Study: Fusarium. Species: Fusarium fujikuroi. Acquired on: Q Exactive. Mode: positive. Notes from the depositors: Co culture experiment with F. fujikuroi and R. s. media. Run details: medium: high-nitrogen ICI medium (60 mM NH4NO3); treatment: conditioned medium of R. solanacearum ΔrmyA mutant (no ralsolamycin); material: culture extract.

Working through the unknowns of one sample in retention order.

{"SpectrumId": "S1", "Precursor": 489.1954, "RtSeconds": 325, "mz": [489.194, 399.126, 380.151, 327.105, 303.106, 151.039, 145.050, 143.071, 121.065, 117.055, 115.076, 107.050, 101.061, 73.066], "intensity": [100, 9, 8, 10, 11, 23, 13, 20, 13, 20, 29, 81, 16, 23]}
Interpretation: By mass alone: 117.055 C5H9O3+, 101.061 C5H9O2+, 73.066 C4H9O+. Tentative formulas, best first: C17H33N2O14+ 0.19.

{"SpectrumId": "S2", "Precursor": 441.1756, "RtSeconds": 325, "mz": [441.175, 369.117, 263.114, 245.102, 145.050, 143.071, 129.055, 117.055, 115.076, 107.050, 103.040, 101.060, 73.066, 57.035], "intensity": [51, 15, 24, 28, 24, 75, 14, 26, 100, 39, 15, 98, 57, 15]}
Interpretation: By mass alone: 117.055 C5H9O3+, 103.040 C4H7O3+, 101.060 C5H9O2+, 73.066 C4H9O+, 57.035 C3H5O+.

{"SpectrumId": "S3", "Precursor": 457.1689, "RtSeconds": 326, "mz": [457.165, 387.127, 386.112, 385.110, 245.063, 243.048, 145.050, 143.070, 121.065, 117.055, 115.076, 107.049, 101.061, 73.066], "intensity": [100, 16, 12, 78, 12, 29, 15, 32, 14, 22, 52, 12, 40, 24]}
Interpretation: By mass alone: 117.055 C5H9O3+, 101.061 C5H9O2+, 73.066 C4H9O+.

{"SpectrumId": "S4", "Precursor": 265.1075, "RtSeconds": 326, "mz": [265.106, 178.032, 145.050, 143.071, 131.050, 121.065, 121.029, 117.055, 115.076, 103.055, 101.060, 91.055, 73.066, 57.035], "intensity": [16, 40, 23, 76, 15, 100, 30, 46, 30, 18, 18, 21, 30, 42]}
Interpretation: Losses from the precursor: C6H10O5 to 103.055. Tentative formulas, best first: C14H17O5+ 0.83. Under C14H17O5+: main product ions: 145.050 C6H9O4+, 131.050 C9H7O+, 121.065 C8H9O+, 121.029 C7H5O2+, 117.055 C5H9O3+, 115.076 C6H11O2+, 103.055 C8H7+, 101.060 C5H9O2+, 91.055 C7H7+, 73.066 C4H9O+, 57.035 C3H5O+.

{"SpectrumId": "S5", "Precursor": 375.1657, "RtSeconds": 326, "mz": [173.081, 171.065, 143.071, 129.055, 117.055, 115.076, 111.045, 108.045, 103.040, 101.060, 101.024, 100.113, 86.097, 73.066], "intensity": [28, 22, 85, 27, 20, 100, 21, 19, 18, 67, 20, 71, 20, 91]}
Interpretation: By mass alone: 117.055 C5H9O3+, 103.040 C4H7O3+, 101.060 C5H9O2+, 101.024 C4H5O3+, 100.113 C6H14N+, 86.097 C5H12N+, 73.066 C4H9O+. Often a marker: 86.097 (leucine or isoleucine immonium); isomers are possible. Tentative formulas, best first: C18H23N4O5+ 0.16.

{"SpectrumId": "S6", "Precursor": 277.1288, "RtSeconds": 327, "mz": [159.066, 149.023, 148.076, 146.027, 144.074, 143.071, 135.066, 118.058, 117.055, 115.076, 101.060, 73.066, 61.029, 57.035], "intensity": [4, 5, 11, 11, 5, 49, 11, 6, 100, 66, 12, 21, 4, 14], "label": ["C7H11O4+ (loss of C5H10O3)", "C8H5O3+ (loss of C4H16O4)", "", "", "", "", "C5H11O4+ (loss of C7H10O3)", "", "C5H9O3+ (loss of C7H12O4)", "C6H11O2+ (loss of C6H10O5)", "C5H9O2+ (loss of C7H12O5)", "C4H9O+", "C2H5O2+", "C3H5O+"]}
Interpretation: C12H21O7+; most likely C12H20O7 as [M+H]+. No structure assigned. Estimated probability 0.86.

{"SpectrumId": "S7", "Precursor": 262.1443, "RtSeconds": 328, "mz": [262.144, 190.087, 175.043, 166.086, 163.095, 162.091, 129.055, 121.085, 120.081, 115.076, 101.060, 91.055, 86.061, 73.066], "intensity": [29, 4, 3, 16, 7, 58, 6, 9, 100, 4, 26, 10, 6, 13], "label": ["C15H20NO3+ precursor", "", "", "C9H12NO2+ (loss of C6H8O)", "", "C10H12NO+ (loss of C5H8O2)", "C6H9O3+ (loss of C9H11N)", "", "C8H10N+ (loss of C7H10O3)", "C6H11O2+ (loss of C9H9NO)", "C5H9O2+ (loss of C10H11NO)", "C7H7+ (loss of C8H13NO3)", "C4H8NO+ (loss of C11H12O2)", "C4H9O+ (loss of C11H11NO2)"]}
Interpretation: C15H20NO3+; most likely C15H19NO3 as [M+H]+. No structure assigned. Class: Carboxylic acids and derivatives. Estimated probability 0.84.

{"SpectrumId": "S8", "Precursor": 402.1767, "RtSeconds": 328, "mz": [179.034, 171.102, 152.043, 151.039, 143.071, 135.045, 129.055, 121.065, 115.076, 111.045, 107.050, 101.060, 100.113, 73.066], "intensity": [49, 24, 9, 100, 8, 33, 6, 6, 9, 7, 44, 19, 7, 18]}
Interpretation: Tentative formulas, best first: C18H28NO9+ 0.62. Under C18H28NO9+: main product ions: 179.034 C9H7O4+, 171.102 C9H15O3+, 151.039 C8H7O3+, 135.045 C8H7O2+, 129.055 C6H9O3+, 121.065 C8H9O+, 115.076 C6H11O2+, 111.045 C6H7O2+, 107.050 C7H7O+, 101.060 C5H9O2+, 73.066 C4H9O+.

{"SpectrumId": "S9", "Precursor": 223.0971, "RtSeconds": 329, "mz": [200.973, 181.086, 177.957, 155.975, 149.133, 141.055, 123.045, 121.029, 115.076, 107.050, 101.060, 95.086, 83.050, 73.066], "intensity": [8, 11, 6, 7, 8, 24, 8, 11, 20, 6, 10, 8, 100, 13], "label": ["", "C10H13O3+ (loss of C2H2O)", "", "", "", "C7H9O3+ (loss of C5H6O)", "C7H7O2+ (loss of C5H8O2)", "C7H5O2+ (loss of C5H10O2)", "C6H11O2+ (loss of C6H4O2)", "C7H7O+ (loss of C5H8O3)", "C5H9O2+ (loss of C7H6O2)", "C7H11+ (loss of C5H4O4)", "C5H7O+ (loss of C7H8O3)", "C4H9O+ (loss of C8H6O3)"]}
Interpretation: C12H15O4+; most likely C12H14O4 as [M+H]+. No structure assigned. Estimated probability 0.82.

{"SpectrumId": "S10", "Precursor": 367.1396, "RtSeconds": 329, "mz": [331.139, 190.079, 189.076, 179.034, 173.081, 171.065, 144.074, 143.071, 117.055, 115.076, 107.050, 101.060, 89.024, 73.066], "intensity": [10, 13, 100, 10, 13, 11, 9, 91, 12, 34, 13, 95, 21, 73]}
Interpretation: Tentative formulas, best first: C18H23O8+ 0.53; C19H19N4O4+ 0.22. If right, neutral C18H22O8, [M+H]+. Under C18H23O8+: main product ions: 189.076 C8H13O5+, 179.034 C9H7O4+, 173.081 C8H13O4+, 171.065 C8H11O4+, 117.055 C5H9O3+, 115.076 C6H11O2+, 107.050 C7H7O+, 101.060 C5H9O2+, 89.024 C3H5O3+, 73.066 C4H9O+.

{"SpectrumId": "S11", "Precursor": 336.1663, "RtSeconds": 330, "mz": [181.086, 157.086, 143.071, 139.076, 135.066, 129.091, 129.055, 121.065, 117.055, 115.076, 101.060, 97.102, 73.066, 69.071], "intensity": [29, 22, 100, 25, 8, 9, 12, 11, 34, 59, 29, 9, 40, 21], "label": ["C10H13O3+ (loss of C4H13NO5)", "C8H13O3+ (loss of C6H13NO5)", "", "C8H11O2+ (loss of C6H15NO6)", "C5H11O4+", "C7H13O2+", "C6H9O3+", "C8H9O+", "C5H9O3+", "C6H11O2+", "C5H9O2+", "C7H13+", "C4H9O+", "C5H9+"]}
Interpretation: Tentative composition C14H26NO8+. The call may need more than this one scan. Estimated probability 0.73.

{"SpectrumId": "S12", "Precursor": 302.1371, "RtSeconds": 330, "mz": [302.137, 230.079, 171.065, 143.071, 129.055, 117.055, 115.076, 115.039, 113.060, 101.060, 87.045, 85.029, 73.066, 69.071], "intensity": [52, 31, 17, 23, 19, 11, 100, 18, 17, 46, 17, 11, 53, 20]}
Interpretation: By mass alone: 117.055 C5H9O3+, 115.039 C5H7O3+, 101.060 C5H9O2+, 87.045 C4H7O2+, 85.029 C4H5O2+, 73.066 C4H9O+, 69.071 C5H9+. Tentative formulas, best first: C17H20NO4+ 0.28.

{"SpectrumId": "S13", "Precursor": 345.1551, "RtSeconds": 331, "mz": [327.105, 257.100, 185.081, 157.086, 143.071, 129.055, 115.076, 111.045, 105.071, 101.060, 101.024, 98.061, 85.029, 73.066], "intensity": [60, 23, 27, 15, 100, 15, 41, 15, 17, 48, 16, 14, 72, 81], "label": ["", "", "C9H13O4+ (loss of C7H12O4)", "C8H13O3+ (loss of C8H12O5)", "", "C6H9O3+", "C6H11O2+", "C6H7O2+", "C8H9+", "C5H9O2+", "C4H5O3+", "", "C4H5O2+", "C4H9O+"]}
Interpretation: Tentative composition C16H25O8+. The call may need more than this one scan. Estimated probability 0.67.
Candidates, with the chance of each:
  1,4,11,14-tetraoxacycloicosane-5,10,15,20-tetrone, O=C1CCCCC(=O)OCCOC(=O)CCCCC(=O)OCCO1 as [M+H]+ (17%)
  O=C(O)CCCCC(=O)OCCOCCOC(=O)CCCCC(=O)O as [M+H-H2O]+ (3%)
  none of these (80%)

{"SpectrumId": "S14", "Precursor": 262.1299, "RtSeconds": 331, "mz": [217.107, 199.097, 166.086, 162.091, 130.058, 129.055, 121.085, 120.081, 111.045, 101.060, 91.055, 73.066, 71.050, 67.055], "intensity": [6, 19, 7, 25, 7, 100, 4, 40, 21, 10, 3, 4, 5, 3], "label": ["C10H17O5+ (loss of CH3NO)", "C10H15O4+ (loss of CH5NO2)", "C9H12NO2+ (loss of C2H8O4)", "C10H12NO+ (loss of CH8O5)", "", "C6H9O3+ (loss of C5H11NO3)", "", "", "C6H7O2+ (loss of C5H13NO4)", "C5H9O2+ (loss of C6H11NO4)", "", "C4H9O+ (loss of C7H11NO5)", "C4H7O+ (loss of C7H13NO5)", ""]}
Interpretation: Tentative composition C11H20NO6+. Estimated probability 0.76.

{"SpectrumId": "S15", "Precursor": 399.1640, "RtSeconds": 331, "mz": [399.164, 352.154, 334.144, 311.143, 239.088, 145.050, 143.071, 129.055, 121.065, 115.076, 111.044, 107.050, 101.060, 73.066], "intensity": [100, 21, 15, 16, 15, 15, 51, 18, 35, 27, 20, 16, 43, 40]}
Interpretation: By mass alone: 129.055 C6H9O3+, 101.060 C5H9O2+, 73.066 C4H9O+.

{"SpectrumId": "S16", "Precursor": 471.2132, "RtSeconds": 331, "mz": [411.193, 401.143, 399.128, 393.180, 357.116, 334.144, 304.114, 275.112, 268.133, 246.074, 143.071, 115.076, 101.060, 73.066], "intensity": [31, 35, 46, 40, 26, 29, 33, 26, 28, 100, 90, 82, 56, 42], "label": ["C23H27N2O5+ (loss of C2H4O2)", "", "", "", "C23H17O4+ (loss of C2H14N2O3)", "C21H20NO3+ (loss of C4H11NO4)", "", "C12H19O7+ (loss of C13H12N2)", "C17H18NO2+", "C10H14O7+•", "", "C6H11O2+", "C5H9O2+", "C4H9O+"]}
Interpretation: Tentative composition C25H31N2O7+. This ion alone may not settle the call. Estimated probability 0.83.

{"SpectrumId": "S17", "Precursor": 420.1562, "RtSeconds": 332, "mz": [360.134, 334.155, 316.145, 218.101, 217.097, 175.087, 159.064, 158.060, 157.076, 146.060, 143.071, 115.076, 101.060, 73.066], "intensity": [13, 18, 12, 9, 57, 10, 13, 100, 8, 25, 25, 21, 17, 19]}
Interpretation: By mass alone: 157.076 C10H9N2+, 101.060 C5H9O2+, 73.066 C4H9O+. Tentative formulas, best first: C23H22N3O5+ 0.09.

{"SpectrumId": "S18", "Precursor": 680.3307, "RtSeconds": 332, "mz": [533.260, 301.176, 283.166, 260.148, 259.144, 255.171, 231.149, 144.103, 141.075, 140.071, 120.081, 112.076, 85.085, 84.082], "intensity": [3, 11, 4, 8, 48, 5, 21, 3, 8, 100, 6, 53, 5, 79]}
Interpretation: By mass alone: 120.081 C8H10N+, 84.082 C5H10N+. Often a marker: 84.082 (lysine or pipecolate immonium); isomers are possible.

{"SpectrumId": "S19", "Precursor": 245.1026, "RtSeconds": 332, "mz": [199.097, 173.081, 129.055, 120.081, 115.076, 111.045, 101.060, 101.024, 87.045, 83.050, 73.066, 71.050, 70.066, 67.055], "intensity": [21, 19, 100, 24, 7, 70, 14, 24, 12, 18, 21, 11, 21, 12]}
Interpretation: Losses from the precursor: C6H10O5 to 83.050. By mass alone: 120.081 C8H10N+, 101.060 C5H9O2+, 101.024 C4H5O3+, 87.045 C4H7O2+, 83.050 C5H7O+, 73.066 C4H9O+, 71.050 C4H7O+, 70.066 C4H8N+, 67.055 C5H7+. Often a marker: 120.081 (phenylalanine immonium), 70.066 (proline immonium); isomers are possible.

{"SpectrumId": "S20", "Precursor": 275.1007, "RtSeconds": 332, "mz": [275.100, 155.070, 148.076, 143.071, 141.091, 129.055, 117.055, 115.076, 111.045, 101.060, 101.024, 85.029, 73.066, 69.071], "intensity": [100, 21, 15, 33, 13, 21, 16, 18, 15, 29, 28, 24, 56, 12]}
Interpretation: By mass alone: 117.055 C5H9O3+, 101.060 C5H9O2+, 101.024 C4H5O3+, 85.029 C4H5O2+, 73.066 C4H9O+, 69.071 C5H9+. Tentative formulas, best first: C14H15N2O4+ 0.12.

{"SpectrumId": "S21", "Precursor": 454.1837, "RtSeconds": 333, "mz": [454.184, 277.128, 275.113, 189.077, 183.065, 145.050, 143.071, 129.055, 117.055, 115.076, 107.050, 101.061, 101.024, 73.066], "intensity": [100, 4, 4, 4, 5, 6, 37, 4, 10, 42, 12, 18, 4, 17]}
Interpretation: By mass alone: 117.055 C5H9O3+, 107.050 C7H7O+, 101.061 C5H9O2+, 101.024 C4H5O3+, 73.066 C4H9O+. Tentative formulas, best first: C25H28NO7+ 0.16.

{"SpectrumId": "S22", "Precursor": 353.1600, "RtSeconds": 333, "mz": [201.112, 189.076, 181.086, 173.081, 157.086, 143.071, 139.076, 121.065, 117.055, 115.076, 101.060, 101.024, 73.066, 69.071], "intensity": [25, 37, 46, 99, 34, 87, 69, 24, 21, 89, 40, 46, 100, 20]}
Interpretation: Tentative formulas, best first: C18H25O7+ 0.72. If right, neutral C18H24O7, [M+H]+. Under C18H25O7+: fragments: 201.112 C10H17O4+, 189.076 C8H13O5+, 181.086 C10H13O3+, 173.081 C8H13O4+, 157.086 C8H13O3+, 139.076 C8H11O2+, 121.065 C8H9O+, 117.055 C5H9O3+, 115.076 C6H11O2+, 101.060 C5H9O2+, 101.024 C4H5O3+, 73.066 C4H9O+, 69.071 C5H9+.

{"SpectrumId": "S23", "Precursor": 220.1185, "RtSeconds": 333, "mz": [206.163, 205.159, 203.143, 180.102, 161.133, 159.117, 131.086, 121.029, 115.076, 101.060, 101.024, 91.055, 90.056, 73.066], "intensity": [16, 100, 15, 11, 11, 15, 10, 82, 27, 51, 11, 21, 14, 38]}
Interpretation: By mass alone: 101.060 C5H9O2+, 101.024 C4H5O3+, 90.056 C3H8NO2+, 73.066 C4H9O+.

{"SpectrumId": "S24", "Precursor": 282.1343, "RtSeconds": 334, "mz": [193.086, 191.071, 179.070, 178.087, 163.076, 162.063, 161.060, 138.092, 135.081, 134.069, 133.065, 115.076, 105.070, 72.082], "intensity": [10, 6, 4, 5, 8, 12, 100, 9, 8, 5, 59, 4, 9, 4], "label": ["C11H13O3+ (loss of C3H7NO2)", "C11H11O3+ (loss of C3H9NO2)", "", "C10H12NO2+ (loss of C4H8O3)", "C10H11O2+ (loss of C4H9NO3)", "", "C10H9O2+ (loss of C4H11NO3)", "C8H12NO+ (loss of C6H8O4)", "C9H11O+ (loss of C5H9NO4)", "", "C9H9O+ (loss of C5H11NO4)", "C6H11O2+ (loss of C8H9NO3)", "C8H9+ (loss of C6H11NO5)", "C4H10N+"]}
Interpretation: Tentative composition C14H20NO5+. Estimated probability 0.79.

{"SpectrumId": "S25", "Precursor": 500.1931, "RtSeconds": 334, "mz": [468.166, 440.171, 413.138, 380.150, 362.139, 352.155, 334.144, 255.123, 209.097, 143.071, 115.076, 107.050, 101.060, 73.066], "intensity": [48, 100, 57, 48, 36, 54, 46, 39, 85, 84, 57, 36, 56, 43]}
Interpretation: By mass alone: 101.060 C5H9O2+, 73.066 C4H9O+. Tentative formulas, best first: C26H30NO9+ 0.19.

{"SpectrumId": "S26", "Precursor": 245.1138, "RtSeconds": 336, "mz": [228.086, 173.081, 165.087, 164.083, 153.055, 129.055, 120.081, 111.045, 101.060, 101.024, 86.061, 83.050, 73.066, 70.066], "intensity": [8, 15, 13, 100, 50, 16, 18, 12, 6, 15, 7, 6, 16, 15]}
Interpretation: By mass alone: 101.060 C5H9O2+, 101.024 C4H5O3+, 86.061 C4H8NO+, 83.050 C5H7O+, 73.066 C4H9O+, 70.066 C4H8N+.

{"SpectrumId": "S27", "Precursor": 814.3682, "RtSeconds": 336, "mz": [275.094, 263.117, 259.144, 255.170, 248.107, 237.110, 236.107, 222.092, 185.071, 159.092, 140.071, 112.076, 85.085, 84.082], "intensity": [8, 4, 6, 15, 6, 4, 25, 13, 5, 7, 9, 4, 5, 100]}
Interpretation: By mass alone: 159.092 C10H11N2+, 84.082 C5H10N+. Often a marker: 84.082 (lysine or pipecolate immonium); isomers are possible.

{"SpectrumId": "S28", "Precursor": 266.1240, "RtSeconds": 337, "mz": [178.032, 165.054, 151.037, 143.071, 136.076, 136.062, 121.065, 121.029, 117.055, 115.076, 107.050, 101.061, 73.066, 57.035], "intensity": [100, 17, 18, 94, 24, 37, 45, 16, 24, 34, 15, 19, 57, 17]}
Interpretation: By mass alone: 117.055 C5H9O3+, 101.061 C5H9O2+, 73.066 C4H9O+, 57.035 C3H5O+.

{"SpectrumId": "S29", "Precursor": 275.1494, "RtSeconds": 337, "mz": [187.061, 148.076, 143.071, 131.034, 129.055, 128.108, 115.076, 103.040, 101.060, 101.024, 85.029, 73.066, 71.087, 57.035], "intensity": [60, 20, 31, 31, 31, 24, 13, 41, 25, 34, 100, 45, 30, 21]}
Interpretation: By mass alone: 103.040 C4H7O3+, 101.060 C5H9O2+, 101.024 C4H5O3+, 85.029 C4H5O2+, 73.066 C4H9O+, 71.087 C5H11+, 57.035 C3H5O+.
